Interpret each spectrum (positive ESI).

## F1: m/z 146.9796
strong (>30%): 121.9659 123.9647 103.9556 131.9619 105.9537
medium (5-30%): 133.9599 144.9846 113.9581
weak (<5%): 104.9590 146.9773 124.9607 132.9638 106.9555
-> Likely inorganic or metal-containing ion. RT 13.8 min.

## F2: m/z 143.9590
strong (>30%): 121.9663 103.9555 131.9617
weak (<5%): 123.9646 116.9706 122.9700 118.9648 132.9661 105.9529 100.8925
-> Likely inorganic or metal-containing ion. RT 13.7 min.

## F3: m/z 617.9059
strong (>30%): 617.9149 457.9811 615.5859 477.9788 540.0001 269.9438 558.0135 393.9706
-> Likely inorganic or metal-containing ion. RT 11.3 min.

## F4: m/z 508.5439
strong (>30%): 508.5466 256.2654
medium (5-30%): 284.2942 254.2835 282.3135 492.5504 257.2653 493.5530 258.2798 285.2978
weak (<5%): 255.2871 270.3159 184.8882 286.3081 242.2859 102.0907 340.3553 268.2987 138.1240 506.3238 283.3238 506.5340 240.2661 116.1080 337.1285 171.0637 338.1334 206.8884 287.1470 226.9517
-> Best ion formula, uncertain: C34H70NO+. RT 11.8 min.

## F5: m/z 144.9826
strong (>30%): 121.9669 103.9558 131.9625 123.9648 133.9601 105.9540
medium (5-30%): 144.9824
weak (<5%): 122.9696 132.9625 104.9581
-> Likely inorganic or metal-containing ion. RT 12.6 min.

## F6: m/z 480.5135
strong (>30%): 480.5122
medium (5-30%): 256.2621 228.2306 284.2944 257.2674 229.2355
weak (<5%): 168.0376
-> [M+H]+ of C32H65NO; a weak lead is N-hexadecylhexadecanamide, CCCCCCCCCCCCCCCCNC(=O)CCCCCCCCCCCCCCC or something close to it. RT 11.0 min.
Chance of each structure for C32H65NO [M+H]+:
- N-octadecyltetradecanamide, CCCCCCCCCCCCCCCCCCNC(=O)CCCCCCCCCCCCC, p=30%
- N-hexadecylhexadecanamide, CCCCCCCCCCCCCCCCNC(=O)CCCCCCCCCCCCCCC, p=19%
- N-tetradecyloctadecanamide, CCCCCCCCCCCCCCCCCC(=O)NCCCCCCCCCCCCCC, p=7%
- something else, p=44%
Peak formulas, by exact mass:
- 228.2306: C14H30NO+
- 256.2621: C16H34NO+
- 284.2944: C18H38NO+
- 480.5122: C32H66NO+ precursor

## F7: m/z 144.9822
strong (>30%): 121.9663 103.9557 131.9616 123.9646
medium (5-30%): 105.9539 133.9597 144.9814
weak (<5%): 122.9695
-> Likely inorganic or metal-containing ion. RT 10.5 min.

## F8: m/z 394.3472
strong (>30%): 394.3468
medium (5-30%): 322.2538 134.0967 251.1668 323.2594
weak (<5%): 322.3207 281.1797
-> Tentatively DODPA, CC(C)(C)CC(C)(C)c1ccc(Nc2ccc(C(C)(C)CC(C)(C)C)cc2)cc1 (C28H43N, [M+H]+). Class: Benzene and substituted derivatives. RT 12.1 min.
Chance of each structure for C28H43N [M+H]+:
- DODPA, CC(C)(C)CC(C)(C)c1ccc(Nc2ccc(C(C)(C)CC(C)(C)C)cc2)cc1, p=67%
- CCCCCC(C)(C)c1ccc(Nc2ccc(C(C)(C)CCCCC)cc2)cc1, p=12%
- CCC(C)(C)C(C)(C)c1ccc(Nc2ccc(C(C)(C)C(C)(C)CC)cc2)cc1, p=4%
- something else, p=17%
Peak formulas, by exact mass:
- 134.0967: C9H12N+
- 322.2538: C23H32N+
- 394.3468: C28H44N+ precursor

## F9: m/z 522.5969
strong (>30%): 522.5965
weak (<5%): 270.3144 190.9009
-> Ion formula C36H76N+; adduct and structure open. This scan alone may not settle the call. RT 11.9 min.
Peak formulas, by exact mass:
- 270.3144: C18H40N+
- 522.5965: C36H76N+ precursor

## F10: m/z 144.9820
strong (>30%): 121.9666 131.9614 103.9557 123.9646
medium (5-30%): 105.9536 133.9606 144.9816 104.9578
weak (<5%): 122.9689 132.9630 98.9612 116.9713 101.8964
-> Likely inorganic or metal-containing ion. RT 13.7 min.

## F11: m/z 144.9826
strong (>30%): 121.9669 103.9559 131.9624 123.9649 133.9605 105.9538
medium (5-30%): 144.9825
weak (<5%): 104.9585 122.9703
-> Likely inorganic or metal-containing ion. RT 13.1 min.

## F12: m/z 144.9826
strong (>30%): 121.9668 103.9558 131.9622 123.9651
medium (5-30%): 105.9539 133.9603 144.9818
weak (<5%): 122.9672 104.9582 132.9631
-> Likely inorganic or metal-containing ion. RT 11.6 min.

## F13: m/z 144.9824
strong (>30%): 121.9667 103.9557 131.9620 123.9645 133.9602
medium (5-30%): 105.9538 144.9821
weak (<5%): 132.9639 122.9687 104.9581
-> Likely inorganic or metal-containing ion. RT 11.1 min.

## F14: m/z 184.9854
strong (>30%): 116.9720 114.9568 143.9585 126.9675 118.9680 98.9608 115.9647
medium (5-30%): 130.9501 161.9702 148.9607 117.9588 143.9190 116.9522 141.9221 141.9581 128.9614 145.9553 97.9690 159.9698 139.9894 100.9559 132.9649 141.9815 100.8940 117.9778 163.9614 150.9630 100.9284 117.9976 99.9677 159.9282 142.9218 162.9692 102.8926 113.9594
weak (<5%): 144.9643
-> Likely inorganic or metal-containing ion. RT 13.7 min.

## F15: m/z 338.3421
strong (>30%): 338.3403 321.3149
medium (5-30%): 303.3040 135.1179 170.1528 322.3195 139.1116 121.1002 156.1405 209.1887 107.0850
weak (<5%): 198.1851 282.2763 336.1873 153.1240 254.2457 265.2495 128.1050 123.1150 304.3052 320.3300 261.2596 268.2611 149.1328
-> Tentatively the lipid FA 22:1 amide (C22H43NO, [M+H]+). RT 11.1 min.
Peak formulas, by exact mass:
- 107.0850: C8H11+
- 121.1002: C9H13+
- 139.1116: C9H15O+
- 149.1328: C11H17+
- 170.1528: C10H20NO+
- 198.1851: C12H24NO+
- 209.1887: C14H25O+
- 303.3040: C22H39+
- 320.3300: C22H42N+
- 321.3149: C22H41O+
- 338.3403: C22H44NO+ precursor

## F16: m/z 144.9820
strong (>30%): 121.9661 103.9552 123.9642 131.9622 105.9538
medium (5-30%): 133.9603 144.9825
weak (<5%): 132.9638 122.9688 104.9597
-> Likely inorganic or metal-containing ion. RT 10.0 min.

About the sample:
Species named by the depositors: Homo sapiens
Instrument: maXis
Study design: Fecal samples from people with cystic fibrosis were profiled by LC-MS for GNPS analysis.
Title: CF Fecal study
Tags: cystic fibrosis, fecal
